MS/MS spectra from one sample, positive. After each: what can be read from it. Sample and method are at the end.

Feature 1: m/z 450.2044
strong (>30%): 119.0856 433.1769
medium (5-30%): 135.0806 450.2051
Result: Tentative formulas, best first: C22H32N3O5S+ 0.60; C25H28N3O5+ 0.13. If C22H32N3O5S+: fragment formulas: 433.1769 C22H29N2O5S+, 135.0806 C9H11O+, 119.0856 C9H11+. Neutral losses: NH3 to 433.1769. RT = 1.0 min

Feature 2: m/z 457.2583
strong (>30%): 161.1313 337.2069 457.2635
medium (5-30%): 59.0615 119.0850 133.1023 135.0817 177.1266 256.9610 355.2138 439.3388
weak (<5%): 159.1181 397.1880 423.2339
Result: Small ions: 135.0817 C9H11O+, 133.1023 C10H13+, 59.0615 C2H7N2+. RT = 1.0 min

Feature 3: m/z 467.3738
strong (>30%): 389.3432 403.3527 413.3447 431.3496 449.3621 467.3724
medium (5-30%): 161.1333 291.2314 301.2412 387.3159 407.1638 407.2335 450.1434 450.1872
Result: Tentative composition C28H51O5+. A better scan would help confirm this. (p = 0.74). RT = 1.0 min.
Assigned peaks: 161.1333 = C12H17+ | 291.2314 = C19H31O2+ | 389.3432 = C26H45O2+ loss of C2H6O3 | 431.3496 = C28H47O3+ loss of 2 H2O | 449.3621 = C28H49O4+ loss of H2O | 467.3724 = C28H51O5+ precursor

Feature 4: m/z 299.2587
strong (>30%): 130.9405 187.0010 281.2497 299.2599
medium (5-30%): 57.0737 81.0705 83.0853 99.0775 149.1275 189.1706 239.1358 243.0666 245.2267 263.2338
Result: Composition C18H35O3+; not identified further. A better scan would help confirm this. RT = 1.0 min

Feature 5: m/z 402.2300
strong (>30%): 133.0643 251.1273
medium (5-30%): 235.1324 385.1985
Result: Tentative formulas, best first: C20H36NO5S+ 0.45. RT = 1.0 min

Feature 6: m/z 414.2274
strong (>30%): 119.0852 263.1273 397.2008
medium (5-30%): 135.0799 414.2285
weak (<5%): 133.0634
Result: Ion C24H32NO5+, likely [M+NH4]+ of C24H28O5; structure open. (p = 0.85). RT = 1.0 min.
Assigned peaks: 119.0852 = C9H11+ | 135.0799 = C9H11O+ | 263.1273 = C15H19O4+ | 397.2008 = C24H29O5+ loss of NH3 | 414.2285 = C24H32NO5+ precursor

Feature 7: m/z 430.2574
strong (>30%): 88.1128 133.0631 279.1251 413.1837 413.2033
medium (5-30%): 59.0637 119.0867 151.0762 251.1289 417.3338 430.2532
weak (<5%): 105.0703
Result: Small ions: 119.0867 C9H11+, 88.1128 C5H14N+. RT = 1.0 min

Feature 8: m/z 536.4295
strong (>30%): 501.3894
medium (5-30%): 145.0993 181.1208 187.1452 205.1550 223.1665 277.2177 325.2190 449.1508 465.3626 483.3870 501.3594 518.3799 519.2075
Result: Tentative composition C32H58NO5+. A better scan would help confirm this. RT = 1.0 min

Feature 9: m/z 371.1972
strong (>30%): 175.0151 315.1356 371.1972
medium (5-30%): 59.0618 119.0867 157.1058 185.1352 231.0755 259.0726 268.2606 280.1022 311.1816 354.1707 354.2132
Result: Neutral losses: NH3 to 354.1707, C4H8 to 315.1356. Small ions: 119.0867 C9H11+. RT = 1.0 min

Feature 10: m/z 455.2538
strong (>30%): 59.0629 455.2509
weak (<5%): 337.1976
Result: Composition C26H35N2O5+; not identified further. Another ion of the same compound would help confirm this. RT = 1.1 min

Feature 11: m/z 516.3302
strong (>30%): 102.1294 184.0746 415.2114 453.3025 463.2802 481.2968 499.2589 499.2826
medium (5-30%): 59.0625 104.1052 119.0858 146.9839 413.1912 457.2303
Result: Neutral losses: H2O + NH3 to 481.2968. Small ions: 119.0858 C9H11+. RT = 1.1 min

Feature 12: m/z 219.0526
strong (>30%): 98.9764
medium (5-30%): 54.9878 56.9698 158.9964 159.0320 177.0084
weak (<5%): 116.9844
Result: Reads as metal adduct ion. (p = 0.60). RT = 1.1 min

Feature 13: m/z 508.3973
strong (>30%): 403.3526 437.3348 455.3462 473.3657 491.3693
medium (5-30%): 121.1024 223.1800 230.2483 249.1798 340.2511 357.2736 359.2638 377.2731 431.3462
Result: Composition C30H54NO5+; not identified further. A better scan would help confirm this. RT = 1.1 min

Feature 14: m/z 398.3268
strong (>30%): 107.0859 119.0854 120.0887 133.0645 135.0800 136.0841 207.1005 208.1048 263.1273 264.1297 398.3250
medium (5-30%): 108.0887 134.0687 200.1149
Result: Tentative composition C23H44NO4+. RT = 1.1 min

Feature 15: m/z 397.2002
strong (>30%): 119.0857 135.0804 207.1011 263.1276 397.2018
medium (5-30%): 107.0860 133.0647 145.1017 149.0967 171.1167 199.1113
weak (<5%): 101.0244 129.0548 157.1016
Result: Tentative composition C24H29O5+. (p = 0.58). RT = 1.2 min.
Assigned peaks: 101.0244 = C4H5O3+ | 107.0860 = C8H11+ | 119.0857 = C9H11+ | 129.0548 = C6H9O3+ | 133.0647 = C9H9O+ | 135.0804 = C9H11O+ | 145.1017 = C11H13+ | 149.0967 = C10H13O+ | 157.1016 = C12H13+ | 171.1167 = C13H15+ | 199.1113 = C14H15O+ | 207.1011 = C12H15O3+ | 263.1276 = C15H19O4+ | 397.2018 = C24H29O5+ precursor
Chance of each structure for C24H30O6 [M+H-H2O]+: Dimethyldibenzylidene sorbitol, Cc1ccc(C2OC3COC(c4ccc(C)c(C)c4)OC3C(C(O)CO)O2)cc1C: 10% | Cc1cc(C)cc(C2OC3COC(c4cc(C)cc(C)c4)OC3C(C(O)CO)O2)c1: 3% | other: 87%

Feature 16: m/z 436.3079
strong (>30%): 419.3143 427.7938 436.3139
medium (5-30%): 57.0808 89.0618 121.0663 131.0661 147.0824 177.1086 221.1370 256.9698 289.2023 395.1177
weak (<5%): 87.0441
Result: Small ions: 87.0441 C4H7O2+. RT = 1.2 min

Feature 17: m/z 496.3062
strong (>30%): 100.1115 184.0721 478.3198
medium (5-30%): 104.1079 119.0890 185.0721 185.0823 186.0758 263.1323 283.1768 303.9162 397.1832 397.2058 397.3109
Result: Small ions: 104.1079 C5H14NO+, 100.1115 C6H14N+. Often a marker: 104.1079 (choline); isomers are possible. RT = 1.2 min

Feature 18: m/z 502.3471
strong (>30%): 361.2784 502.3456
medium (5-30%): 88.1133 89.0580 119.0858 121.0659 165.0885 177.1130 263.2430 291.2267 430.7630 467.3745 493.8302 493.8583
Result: Small ions: 121.0659 C8H9O+, 119.0858 C9H11+, 88.1133 C5H14N+. RT = 1.2 min

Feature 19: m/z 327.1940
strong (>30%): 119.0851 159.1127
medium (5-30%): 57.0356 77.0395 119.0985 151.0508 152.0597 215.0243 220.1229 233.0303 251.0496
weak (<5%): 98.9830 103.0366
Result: Small ions: 119.0851 C9H11+, 77.0395 C6H5+. RT = 1.2 min

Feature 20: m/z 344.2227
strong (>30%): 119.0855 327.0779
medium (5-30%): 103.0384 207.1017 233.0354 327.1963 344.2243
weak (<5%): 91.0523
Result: Neutral losses: NH3 to 327.1963. Small ions: 119.0855 C9H11+, 103.0384 C4H7O3+. RT = 1.2 min

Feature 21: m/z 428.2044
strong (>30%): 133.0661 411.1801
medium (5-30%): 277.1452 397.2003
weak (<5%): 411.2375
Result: Tentative formulas, best first: C22H29F3NO4+ 0.08. Neutral losses: NH3 to 411.1801. RT = 1.2 min

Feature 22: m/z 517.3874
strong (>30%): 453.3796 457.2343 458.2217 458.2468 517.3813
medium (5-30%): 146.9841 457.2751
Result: Tentative composition C32H53O5+. Another ion of the same compound would help confirm this. RT = 1.2 min

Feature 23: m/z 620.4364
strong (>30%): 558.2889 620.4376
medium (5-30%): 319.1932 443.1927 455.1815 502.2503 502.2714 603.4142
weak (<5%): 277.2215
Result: Tentative composition C32H62NO10+. A better scan would help confirm this. Some main peaks are unassigned, so the spectrum may be mixed. RT = 1.2 min

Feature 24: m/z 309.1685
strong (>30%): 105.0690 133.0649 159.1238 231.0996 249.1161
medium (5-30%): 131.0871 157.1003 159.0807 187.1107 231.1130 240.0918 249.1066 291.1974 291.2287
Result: Tentative composition C17H25O5+. A better scan would help confirm this. RT = 1.3 min

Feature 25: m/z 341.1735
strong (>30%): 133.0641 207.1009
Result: Ion C21H25O4+, likely [M+H]+ of C21H24O4; structure open. (p = 0.75). RT = 1.3 min.
Assigned peaks: 133.0641 = C9H9O+ | 207.1009 = C12H15O3+
Chance of each structure for C21H24O4 [M+H]+: Bisphenol A diglycidyl ether, CC(C)(c1ccc(OCC2CO2)cc1)c1ccc(OCC2CO2)cc1: 16% | other: 84%

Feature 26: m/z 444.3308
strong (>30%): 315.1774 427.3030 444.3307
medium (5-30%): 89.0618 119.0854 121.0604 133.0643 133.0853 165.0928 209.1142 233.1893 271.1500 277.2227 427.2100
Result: Tentatively CC(C)(C)CC(C)(C)c1ccc(OCCOCCOCCOCCOCCO)cc1 (C24H42O6, [M+NH4]+). A better scan would help confirm this. (p = 0.70). RT = 1.3 min.
Assigned peaks: 119.0854 = C9H11+ | 133.0643 = C9H9O+ | 233.1893 = C16H25O+ | 427.3030 = C24H43O6+ loss of NH3 | 444.3307 = C24H46NO6+ precursor
Chance of each structure for C24H42O6 [M+NH4]+: CC(C)(C)CC(C)(C)c1ccc(OCCOCCOCCOCCOCCO)cc1: 70% | CCCCCC(C)(C)c1ccc(OCCOCCOCCOCCOCCO)cc1: 3% | other: 27%

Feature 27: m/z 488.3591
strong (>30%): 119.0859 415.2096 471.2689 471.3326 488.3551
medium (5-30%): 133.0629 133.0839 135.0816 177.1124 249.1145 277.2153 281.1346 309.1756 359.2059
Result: [M+NH4]+ of C26H46O7, probably CC(C)(C)CC(C)(C)c1ccc(OCCOCCOCCOCCOCCOCCO)cc1. RT = 1.3 min

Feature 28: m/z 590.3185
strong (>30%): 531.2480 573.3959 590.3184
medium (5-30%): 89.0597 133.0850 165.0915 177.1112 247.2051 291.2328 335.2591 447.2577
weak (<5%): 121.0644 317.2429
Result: Tentative composition C30H50NNaO7P+. A better scan would help confirm this. RT = 1.3 min

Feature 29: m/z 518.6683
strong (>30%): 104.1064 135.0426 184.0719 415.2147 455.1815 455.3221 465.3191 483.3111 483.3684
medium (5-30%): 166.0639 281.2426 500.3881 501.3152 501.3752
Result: Small ions: 104.1064 C5H14NO+. Often a marker: 104.1064 (choline); isomers are possible. RT = 1.3 min

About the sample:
Organism or sample type: Homo sapiens
Sample: time: visit 1; material: plasma; clinical group: metabolic syndrome
Project: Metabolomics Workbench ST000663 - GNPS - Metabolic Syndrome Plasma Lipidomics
Tags: Metabolomics Workbench, ST000663, MS analysis
